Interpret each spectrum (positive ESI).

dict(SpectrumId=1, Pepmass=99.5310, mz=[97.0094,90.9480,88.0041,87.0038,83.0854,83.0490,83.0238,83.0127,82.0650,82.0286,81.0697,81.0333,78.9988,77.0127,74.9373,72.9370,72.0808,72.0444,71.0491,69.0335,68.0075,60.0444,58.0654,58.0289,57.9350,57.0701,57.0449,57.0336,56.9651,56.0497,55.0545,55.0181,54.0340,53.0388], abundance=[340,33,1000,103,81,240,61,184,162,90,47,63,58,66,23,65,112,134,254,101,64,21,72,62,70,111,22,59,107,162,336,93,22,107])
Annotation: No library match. No formula scored well. tR 6.7 min.

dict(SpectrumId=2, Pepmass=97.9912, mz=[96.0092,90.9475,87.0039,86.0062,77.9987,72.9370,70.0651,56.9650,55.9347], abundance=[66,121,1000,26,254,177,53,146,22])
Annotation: Likely magnesium adduct ion: MgC2H4NS+. tR 6.7 min.

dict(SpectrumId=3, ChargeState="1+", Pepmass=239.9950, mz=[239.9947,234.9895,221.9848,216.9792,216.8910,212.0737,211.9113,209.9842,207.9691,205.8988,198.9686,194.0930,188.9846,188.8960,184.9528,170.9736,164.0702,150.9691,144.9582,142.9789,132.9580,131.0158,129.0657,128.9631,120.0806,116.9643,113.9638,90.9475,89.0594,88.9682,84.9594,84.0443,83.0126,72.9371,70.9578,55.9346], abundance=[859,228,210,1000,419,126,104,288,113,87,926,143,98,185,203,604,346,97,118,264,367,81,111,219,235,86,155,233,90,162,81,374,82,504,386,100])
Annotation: Reads as inorganic or metal-containing ion. tR 6.7 min.

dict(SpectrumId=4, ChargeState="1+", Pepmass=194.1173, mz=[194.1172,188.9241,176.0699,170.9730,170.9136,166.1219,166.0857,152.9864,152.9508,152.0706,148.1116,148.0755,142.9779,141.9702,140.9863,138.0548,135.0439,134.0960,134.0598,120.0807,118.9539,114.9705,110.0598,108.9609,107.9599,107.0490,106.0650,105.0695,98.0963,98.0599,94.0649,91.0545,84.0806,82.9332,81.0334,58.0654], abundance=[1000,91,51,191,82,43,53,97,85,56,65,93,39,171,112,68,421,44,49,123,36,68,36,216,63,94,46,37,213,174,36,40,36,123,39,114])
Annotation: Likely formula C11H15NO2 ([M+H]+, ion C11H16NO2+). tR 6.7 min.
Peaks: m/z 58.0654 C3H8N+; m/z 81.0334 C5H5O+; m/z 84.0806 C5H10N+; m/z 91.0545 C7H7+; m/z 94.0649 C6H8N+; m/z 98.0599 C5H8NO+ loss of C6H8O; m/z 98.0963 C6H12N+ loss of C5H4O2; m/z 105.0695 C8H9+ loss of C3H7NO2; m/z 106.0650 C7H8N+ loss of C4H8O2; m/z 107.0490 C7H7O+ loss of C4H9NO; m/z 110.0598 C6H8NO+ loss of C5H8O; m/z 120.0807 C8H10N+ loss of C3H6O2; m/z 134.0598 C8H8NO+ loss of C3H8O; m/z 134.0960 C9H12N+ loss of C2H4O2; m/z 135.0439 C8H7O2+ loss of C3H9N; m/z 138.0548 C7H8NO2+ loss of C4H8; m/z 148.0755 C9H10NO+ loss of C2H6O; m/z 148.1116 C10H14N+ loss of CH2O2; m/z 152.0706 C8H10NO2+ loss of C3H6; m/z 166.0857 C9H12NO2+ loss of C2H4; m/z 166.1219 C10H16NO+ loss of CO; m/z 194.1172 precursor

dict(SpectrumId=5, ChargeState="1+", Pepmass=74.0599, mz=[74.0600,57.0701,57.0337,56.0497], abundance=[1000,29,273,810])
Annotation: Tentatively Aminoacetone, CC(=O)CN (C3H7NO, [M+H]+). tR 6.7 min.
Chance of each structure for C3H7NO [M+H]+: Aminoacetone, CC(=O)CN, p=52%; none of these, p=48%
Peaks: m/z 56.0497 C3H6N+ loss of H2O; m/z 57.0337 C3H5O+ loss of NH3; m/z 74.0600 precursor

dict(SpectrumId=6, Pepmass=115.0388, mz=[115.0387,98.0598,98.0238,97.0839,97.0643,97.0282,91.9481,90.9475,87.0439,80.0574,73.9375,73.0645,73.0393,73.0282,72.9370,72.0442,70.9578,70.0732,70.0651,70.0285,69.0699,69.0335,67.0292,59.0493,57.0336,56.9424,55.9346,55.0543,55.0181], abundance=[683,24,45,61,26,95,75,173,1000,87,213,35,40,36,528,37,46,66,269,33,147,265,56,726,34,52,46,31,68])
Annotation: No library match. No formula scored well. Losses from the precursor: CO to 87.0439, CH2O2 to 69.0335. Low-mass fragments fit 97.0282 C5H5O2+, 87.0439 C4H7O2+, 69.0335 C4H5O+, 67.0292 C3H3N2+, 59.0493 C3H7O+, 55.0181 C3H3O+. tR 6.7 min.

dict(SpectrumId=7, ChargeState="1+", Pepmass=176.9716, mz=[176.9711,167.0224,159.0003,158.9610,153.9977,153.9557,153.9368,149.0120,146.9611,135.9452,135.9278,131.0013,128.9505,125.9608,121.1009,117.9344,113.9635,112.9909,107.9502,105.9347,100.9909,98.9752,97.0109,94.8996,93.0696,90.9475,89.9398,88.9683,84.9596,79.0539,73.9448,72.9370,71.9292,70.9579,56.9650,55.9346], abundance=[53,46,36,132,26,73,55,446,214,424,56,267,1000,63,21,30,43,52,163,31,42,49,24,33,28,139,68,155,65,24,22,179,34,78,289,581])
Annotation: Reads as inorganic or metal-containing ion. tR 6.7 min.

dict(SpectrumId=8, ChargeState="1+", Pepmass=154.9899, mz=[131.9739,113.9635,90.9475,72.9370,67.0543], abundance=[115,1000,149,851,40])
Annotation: Reads as inorganic or metal-containing ion. tR 6.7 min.

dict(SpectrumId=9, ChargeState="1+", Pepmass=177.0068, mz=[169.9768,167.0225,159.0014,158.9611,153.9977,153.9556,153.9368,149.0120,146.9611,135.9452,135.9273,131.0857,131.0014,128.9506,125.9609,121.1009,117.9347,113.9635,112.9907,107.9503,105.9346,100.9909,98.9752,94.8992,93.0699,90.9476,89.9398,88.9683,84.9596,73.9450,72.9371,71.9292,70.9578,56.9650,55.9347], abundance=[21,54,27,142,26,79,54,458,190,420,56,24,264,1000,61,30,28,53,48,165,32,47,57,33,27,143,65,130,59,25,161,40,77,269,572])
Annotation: Reads as inorganic or metal-containing ion. tR 6.8 min.

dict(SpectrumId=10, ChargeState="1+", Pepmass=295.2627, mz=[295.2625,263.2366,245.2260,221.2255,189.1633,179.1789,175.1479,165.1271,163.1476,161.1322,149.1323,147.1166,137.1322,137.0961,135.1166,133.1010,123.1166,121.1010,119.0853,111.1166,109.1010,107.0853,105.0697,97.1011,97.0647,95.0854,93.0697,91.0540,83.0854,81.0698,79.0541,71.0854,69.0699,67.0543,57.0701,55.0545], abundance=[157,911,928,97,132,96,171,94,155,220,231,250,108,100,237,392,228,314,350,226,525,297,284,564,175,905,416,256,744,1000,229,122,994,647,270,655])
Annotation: Tentatively the lipid FA 18:1;O methyl ester (C19H36O3, [M+H-H2O]+). tR 6.8 min.
Peaks: m/z 55.0545 C4H7+; m/z 57.0701 C4H9+; m/z 67.0543 C5H7+; m/z 69.0699 C5H9+; m/z 71.0854 C5H11+; m/z 79.0541 C6H7+; m/z 81.0698 C6H9+; m/z 83.0854 C6H11+; m/z 91.0540 C7H7+; m/z 93.0697 C7H9+; m/z 95.0854 C7H11+; m/z 97.0647 C6H9O+; m/z 97.1011 C7H13+; m/z 105.0697 C8H9+; m/z 107.0853 C8H11+; m/z 109.1010 C8H13+; m/z 111.1166 C8H15+; m/z 119.0853 C9H11+; m/z 121.1010 C9H13+; m/z 123.1166 C9H15+; m/z 133.1010 C10H13+; m/z 135.1166 C10H15+; m/z 137.0961 C9H13O+; m/z 137.1322 C10H17+; m/z 147.1166 C11H15+; m/z 149.1323 C11H17+; m/z 161.1322 C12H17+; m/z 163.1476 C12H19+; m/z 165.1271 C11H17O+; m/z 179.1789 C13H23+; m/z 221.2255 C16H29+ loss of C3H6O2; m/z 245.2260 C18H29+ loss of CH6O2; m/z 263.2366 C18H31O+ loss of CH4O; m/z 295.2625 precursor

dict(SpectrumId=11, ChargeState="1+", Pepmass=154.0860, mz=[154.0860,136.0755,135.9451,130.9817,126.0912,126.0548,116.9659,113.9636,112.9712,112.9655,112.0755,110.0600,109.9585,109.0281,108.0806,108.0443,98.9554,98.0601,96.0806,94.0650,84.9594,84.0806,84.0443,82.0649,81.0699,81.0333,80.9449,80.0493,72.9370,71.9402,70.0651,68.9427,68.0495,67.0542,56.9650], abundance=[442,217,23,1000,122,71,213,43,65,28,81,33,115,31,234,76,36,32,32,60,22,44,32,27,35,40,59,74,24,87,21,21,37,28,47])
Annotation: Composition C8H12NO2+; not identified further. Much of the strong signal is not assigned to this ion. tR 6.8 min.

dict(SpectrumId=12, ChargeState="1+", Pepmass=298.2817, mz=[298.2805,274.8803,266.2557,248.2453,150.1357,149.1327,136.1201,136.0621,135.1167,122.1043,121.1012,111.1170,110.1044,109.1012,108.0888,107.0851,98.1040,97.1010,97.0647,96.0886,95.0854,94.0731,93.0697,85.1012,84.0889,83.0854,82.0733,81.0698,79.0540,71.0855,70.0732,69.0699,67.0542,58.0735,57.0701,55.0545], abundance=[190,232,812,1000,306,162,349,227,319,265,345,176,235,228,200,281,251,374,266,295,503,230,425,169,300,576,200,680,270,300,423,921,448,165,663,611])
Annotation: Composition C19H37O2+; not identified further. The selected precursor is its M+1 isotope peak. tR 6.8 min.

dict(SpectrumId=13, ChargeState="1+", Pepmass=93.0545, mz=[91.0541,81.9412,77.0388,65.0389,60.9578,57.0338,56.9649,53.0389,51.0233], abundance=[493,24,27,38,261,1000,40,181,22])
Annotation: [M+H]+ of C3H8O3; a weak lead is Glycerol, OCC(O)CO or something close to it. Likely class: Organooxygen compounds. tR 6.8 min.
Chance of each structure for C3H8O3 [M+H]+: Glycerol, OCC(O)CO, p=49%; none of these, p=51%
Peaks: m/z 57.0338 C3H5O+ loss of 2 H2O

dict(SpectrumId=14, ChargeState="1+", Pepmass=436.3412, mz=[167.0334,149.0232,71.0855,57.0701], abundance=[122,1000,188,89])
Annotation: Likely formula C26H42O4 ([M+NH4]+, ion C26H46NO4+). tR 6.8 min.
Chance of each structure for C26H42O4 [M+NH4]+: Dinonyl phthalate, CCCCCCCCCOC(=O)c1ccccc1C(=O)OCCCCCCCCC, p=11%; Octyl decyl phthalate, CCCCCCCCCCOC(=O)c1ccccc1C(=O)OCCCCCCCC, p=5%; 1-O-heptyl 2-O-undecyl benzene-1,2-dicarboxylate, CCCCCCCCCCCOC(=O)c1ccccc1C(=O)OCCCCCCC, p=4%; bis(2-ethylheptyl) benzene-1,2-dicarboxylate, CCCCCC(CC)COC(=O)c1ccccc1C(=O)OCC(CC)CCCCC, p=3%; none of these, p=77%
Peaks: m/z 57.0701 C4H9+; m/z 71.0855 C5H11+; m/z 149.0232 C8H5O3+; m/z 167.0334 C8H7O4+

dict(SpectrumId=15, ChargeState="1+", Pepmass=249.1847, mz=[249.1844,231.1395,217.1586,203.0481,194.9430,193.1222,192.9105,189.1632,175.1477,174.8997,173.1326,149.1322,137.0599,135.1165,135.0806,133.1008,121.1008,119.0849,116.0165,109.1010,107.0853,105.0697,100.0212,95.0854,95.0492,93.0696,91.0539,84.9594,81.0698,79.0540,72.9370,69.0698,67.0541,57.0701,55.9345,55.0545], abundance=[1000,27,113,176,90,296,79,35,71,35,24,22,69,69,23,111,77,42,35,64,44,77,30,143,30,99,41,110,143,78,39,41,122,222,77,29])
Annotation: Likely formula C16H24O2 ([M+H]+, ion C16H25O2+). tR 6.8 min.
Chance of each structure for C16H24O2 [M+H]+: methyl 3,5-ditert-butylbenzoate, COC(=O)c1cc(C(C)(C)C)cc(C(C)(C)C)c1, p=22%; COC(=O)C=CC=CC1=CCC(C(C)(C)C)CC1, p=4%; none of these, p=74%
Peaks: m/z 55.0545 C4H7+; m/z 57.0701 C4H9+; m/z 67.0541 C5H7+; m/z 69.0698 C5H9+; m/z 79.0540 C6H7+; m/z 81.0698 C6H9+; m/z 91.0539 C7H7+; m/z 93.0696 C7H9+; m/z 95.0492 C6H7O+; m/z 95.0854 C7H11+; m/z 105.0697 C8H9+; m/z 107.0853 C8H11+; m/z 109.1010 C8H13+; m/z 119.0849 C9H11+; m/z 121.1008 C9H13+; m/z 133.1008 C10H13+; m/z 135.0806 C9H11O+; m/z 135.1165 C10H15+; m/z 137.0599 C8H9O2+; m/z 149.1322 C11H17+; m/z 173.1326 C13H17+ loss of C3H8O2; m/z 175.1477 C13H19+ loss of C3H6O2; m/z 189.1632 C14H21+ loss of C2H4O2; m/z 193.1222 C12H17O2+ loss of C4H8; m/z 217.1586 C15H21O+ loss of CH4O; m/z 249.1844 precursor

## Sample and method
Organism: Mus musculus
Mass spectrometer: Q Exactive
Preparation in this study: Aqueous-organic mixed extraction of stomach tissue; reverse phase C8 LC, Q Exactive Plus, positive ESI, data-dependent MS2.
Run details: stomach position: middle; time: 12 days; method: C8 reverse phase, positive ESI, Q Exactive Plus, ddMS2; material: stomach tissue; health: Chagas disease (infected)
Title: Mice GIMap Stomach Positive
